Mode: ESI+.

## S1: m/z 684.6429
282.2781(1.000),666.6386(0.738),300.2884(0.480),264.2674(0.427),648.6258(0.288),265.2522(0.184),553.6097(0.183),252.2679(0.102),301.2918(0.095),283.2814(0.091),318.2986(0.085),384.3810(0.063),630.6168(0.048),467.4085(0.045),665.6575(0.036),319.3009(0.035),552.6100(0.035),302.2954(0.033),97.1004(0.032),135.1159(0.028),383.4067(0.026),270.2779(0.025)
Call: Reads as inorganic or metal-containing ion. This scan alone may not settle the call. Estimated probability 0.72. RT = 25.6 min

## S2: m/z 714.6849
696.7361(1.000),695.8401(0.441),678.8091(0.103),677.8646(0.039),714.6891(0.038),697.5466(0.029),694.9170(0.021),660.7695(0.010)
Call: Ion formula probably C44H90NO5+. What was isolated is the M+2 isotope of that ion. RT = 25.6 min

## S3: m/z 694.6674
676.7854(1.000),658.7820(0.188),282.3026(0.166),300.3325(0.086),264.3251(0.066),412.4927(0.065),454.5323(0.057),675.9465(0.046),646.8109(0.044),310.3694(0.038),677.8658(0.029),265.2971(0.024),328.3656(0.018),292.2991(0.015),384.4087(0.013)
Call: The ion is C44H88NO4+. This scan alone may not settle the call. Some main peaks are unassigned, so the spectrum may be mixed. RT = 25.6 min

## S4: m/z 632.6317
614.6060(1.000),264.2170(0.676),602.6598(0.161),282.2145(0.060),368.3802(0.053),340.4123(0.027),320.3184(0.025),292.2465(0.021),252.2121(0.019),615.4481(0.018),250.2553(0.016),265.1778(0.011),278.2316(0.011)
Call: Ion formula probably C42H82NO2+. This scan alone may not settle the call. Some main peaks are unassigned, so the spectrum may be mixed. RT = 25.6 min

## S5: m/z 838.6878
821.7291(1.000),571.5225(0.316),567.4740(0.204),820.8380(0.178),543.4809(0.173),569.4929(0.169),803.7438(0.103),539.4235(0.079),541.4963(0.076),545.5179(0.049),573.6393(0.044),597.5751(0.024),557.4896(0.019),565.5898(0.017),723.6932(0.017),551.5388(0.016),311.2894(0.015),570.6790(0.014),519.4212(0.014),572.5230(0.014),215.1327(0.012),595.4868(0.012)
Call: Ion formula probably C53H92NO6+. Some main peaks are unassigned, so the spectrum may be mixed. RT = 25.6 min

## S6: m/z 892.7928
875.7663(1.000) C55H103O7+,874.7985(0.601),597.5433(0.254) C37H73O5+,599.5103(0.231),598.5567(0.183),596.5236(0.175) C36H70NO5+,595.5651(0.129) C38H75O4+,857.7964(0.097),600.5958(0.077),601.5095(0.076),594.5529(0.055),860.8747(0.052),856.9067(0.051),593.5286(0.028),834.8604(0.023),575.5737(0.022),259.2317(0.018),847.8243(0.018),260.1629(0.017),751.7681(0.015),338.3393(0.015),765.7324(0.014)
Call: Ion formula probably C55H106NO7+. Estimated probability 0.53. RT = 25.7 min

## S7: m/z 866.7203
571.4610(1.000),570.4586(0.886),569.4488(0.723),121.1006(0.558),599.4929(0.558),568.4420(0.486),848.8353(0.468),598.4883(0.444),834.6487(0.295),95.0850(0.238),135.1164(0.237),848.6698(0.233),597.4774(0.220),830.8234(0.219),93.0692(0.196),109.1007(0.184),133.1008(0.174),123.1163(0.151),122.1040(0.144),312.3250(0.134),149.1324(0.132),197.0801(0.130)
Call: The ion is C55H96NO6+. RT = 25.7 min

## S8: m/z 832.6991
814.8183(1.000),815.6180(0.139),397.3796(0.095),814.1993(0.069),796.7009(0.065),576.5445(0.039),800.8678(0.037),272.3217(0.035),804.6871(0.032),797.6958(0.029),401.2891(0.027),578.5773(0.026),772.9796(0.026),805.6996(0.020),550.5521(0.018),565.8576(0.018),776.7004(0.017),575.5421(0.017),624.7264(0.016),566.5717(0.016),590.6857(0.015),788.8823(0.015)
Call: Ion formula probably C51H94NO7+. Some main peaks are unassigned, so the spectrum may be mixed. RT = 25.8 min

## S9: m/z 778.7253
760.7158(1.000) C49H94NO4+,378.3720(0.947) C25H48NO+,360.3613(0.553) C25H46N+,742.7056(0.540) C49H92NO3+,396.3821(0.487) C25H50NO2+,392.3877(0.484) C26H50NO+,374.3772(0.289) C26H48N+,410.3974(0.255) C26H52NO2+,348.3613(0.118) C24H46N+,724.6943(0.102) C49H90NO2+,361.3452(0.098) C25H45O+,95.0849(0.092) C7H11+,362.3771(0.072) C25H48N+,109.1006(0.071) C8H13+,424.3770(0.055) C26H50NO3+,414.3930(0.052) C25H52NO3+,123.1164(0.051) C9H15+,97.1005(0.047) C7H13+,375.3599(0.043) C26H47O+,366.3716(0.041) C24H48NO+,121.1008(0.037),111.1163(0.034)
Call: A weak lead: Cer 49:2;O4, C49H95NO5, [M+H]+. Estimated probability 0.65. RT = 25.8 min

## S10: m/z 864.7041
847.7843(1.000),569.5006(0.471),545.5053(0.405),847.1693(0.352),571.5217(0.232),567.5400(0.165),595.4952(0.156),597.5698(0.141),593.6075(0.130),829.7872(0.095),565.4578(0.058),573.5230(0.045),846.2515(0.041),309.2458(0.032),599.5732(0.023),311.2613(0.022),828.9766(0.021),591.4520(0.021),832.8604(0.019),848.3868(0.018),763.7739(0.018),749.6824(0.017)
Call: Ion formula probably C55H94NO6+. RT = 25.8 min

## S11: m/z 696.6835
678.6745(1.000) C44H88NO3+,300.2887(0.575) C18H38NO2+,282.2783(0.556) C18H36NO+,264.2677(0.374) C18H34N+,318.2991(0.227) C18H40NO3+,679.6777(0.210),660.6647(0.207) C44H86NO2+,396.4186(0.156) C26H54NO+,454.4603(0.140) C29H60NO2+,265.2521(0.130) C18H33O+,328.3200(0.079) C20H42NO2+,408.4551(0.078) C28H58N+,310.3096(0.070) C20H40NO+,292.2992(0.049) C20H38N+,301.2925(0.045),661.6671(0.043),252.2679(0.042) C17H34N+,283.2816(0.039),95.0849(0.036),346.3302(0.035),109.1008(0.027),368.3877(0.024)
Call: A weak lead: Cer 44:0;O3, C44H89NO4, [M+H]+. Estimated probability 0.65. RT = 25.9 min

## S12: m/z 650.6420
300.2514(1.000) C17H34NO3+,632.7377(0.590),282.2318(0.395),264.2673(0.081) C18H34N+,633.6849(0.078),368.3912(0.075),265.2352(0.051),323.3226(0.044),622.7241(0.041),614.7114(0.040),631.7611(0.037),295.2791(0.034),410.4061(0.023),604.6625(0.017),621.7914(0.014),328.3450(0.014),394.4509(0.014),366.3581(0.014)
Call: Ion formula probably C42H84NO3+. Estimated probability 0.74. RT = 25.9 min

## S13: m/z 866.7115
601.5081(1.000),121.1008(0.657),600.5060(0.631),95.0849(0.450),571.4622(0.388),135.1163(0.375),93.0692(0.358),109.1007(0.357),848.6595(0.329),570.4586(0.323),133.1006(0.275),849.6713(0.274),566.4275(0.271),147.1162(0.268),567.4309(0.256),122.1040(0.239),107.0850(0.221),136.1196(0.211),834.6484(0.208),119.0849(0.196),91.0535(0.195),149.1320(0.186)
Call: Ion formula probably C55H94NO6+. What was isolated is the M+2 isotope of that ion. Estimated probability 0.68. RT = 26.0 min

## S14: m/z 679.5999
679.6001(1.000) precursor,287.2362(0.076) C20H31O+,233.1892(0.074) C16H25O+,423.3610(0.065) C30H47O+,135.1164(0.043) C10H15+,323.3300(0.043) C22H43O+,189.1632(0.040) C14H21+,191.1789(0.040) C14H23+,177.1632(0.036) C13H21+,473.3977(0.034) C31H53O3+,215.1790(0.027) C16H23+,95.0849(0.024) C7H11+,405.3504(0.024) C30H45+,352.3926(0.023),109.1006(0.022) C8H13+,366.3719(0.021),660.7006(0.020),121.1006(0.019) C9H13+,175.1477(0.017) C13H19+,137.1321(0.016) C10H17+,161.1320(0.016) C12H17+,123.1163(0.015) C9H15+
Call: Tentatively CCCCCCCCCCCCCCCC(=O)OC1CCC2(C)C(CCC3(C)C2C(=O)C=C2C4C(C)C(C)CCC4(C)CCC23C)C1(C)C or a related isomer (C46H78O3, [M+H]+). Estimated probability 0.51. RT = 26.1 min

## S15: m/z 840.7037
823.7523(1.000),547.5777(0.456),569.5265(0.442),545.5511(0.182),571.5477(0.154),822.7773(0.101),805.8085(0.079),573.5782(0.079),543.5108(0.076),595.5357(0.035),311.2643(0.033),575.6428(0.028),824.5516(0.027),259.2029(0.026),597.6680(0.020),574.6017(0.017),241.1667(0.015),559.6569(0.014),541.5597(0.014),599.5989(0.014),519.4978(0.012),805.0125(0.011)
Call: Ion formula probably C53H94NO6+. RT = 26.1 min

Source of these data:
Source given for the study: soil microbial community
Acquired on: LTQ Orbitrap Velos Pro
Sample: time: 30 min after wet-up; method: LC-MS/MS positive mode, reversed-phase lipidomics; treatment: rewetting with water to 19% gravimetric water; material: arid grassland soil
Data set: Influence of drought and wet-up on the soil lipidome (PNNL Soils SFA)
Keywords: soil lipidomics, drought, wet-up
